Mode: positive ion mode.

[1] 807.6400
57.0703:5 "C4H9+";67.0545:5 "C5H7+";71.0731:5;81.0700:7 "C6H9+";86.0965:87 "C5H12N+";95.0855:7 "C7H11+";146.9818:100 "C2H5NaO4P+";184.0735:28;624.5682:27;625.5928:10;626.5895:15 "C42H76NO2+";748.5607:12 "C42H80NNaO6P+ loss of C3H9N";749.5728:8;750.5813:9;807.6397:8 "precursor"
Interpretation: A weak lead: SM 40:2;O2, C45H89N2O6P, [M+Na]+. Estimated probability 0.61. Retention time: 5.9 min.

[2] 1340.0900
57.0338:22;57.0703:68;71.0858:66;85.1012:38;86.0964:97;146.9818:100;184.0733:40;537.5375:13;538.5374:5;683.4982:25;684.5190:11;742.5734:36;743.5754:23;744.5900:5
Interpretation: Small ions: 86.0964 C5H12N+, 85.1012 C6H13+, 71.0858 C5H11+, 57.0703 C4H9+, 57.0338 C3H5O+. Retention time: 6.0 min.

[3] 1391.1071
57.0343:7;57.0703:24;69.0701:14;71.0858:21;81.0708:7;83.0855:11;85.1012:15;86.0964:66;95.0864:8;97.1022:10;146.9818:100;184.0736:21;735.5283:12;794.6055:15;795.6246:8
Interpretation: Small ions: 95.0864 C7H11+, 86.0964 C5H12N+, 85.1012 C6H13+, 83.0855 C6H11+, 81.0708 C6H9+, 71.0858 C5H11+, 69.0701 C5H9+, 57.0703 C4H9+, 57.0343 C3H5O+. Retention time: 6.0 min.

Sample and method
Source: Homo sapiens
Acquired on: Q Exactive
Preparation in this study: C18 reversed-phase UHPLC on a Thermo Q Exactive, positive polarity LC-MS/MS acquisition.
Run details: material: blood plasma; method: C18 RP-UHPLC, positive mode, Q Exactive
Project: ONR HumanStudy
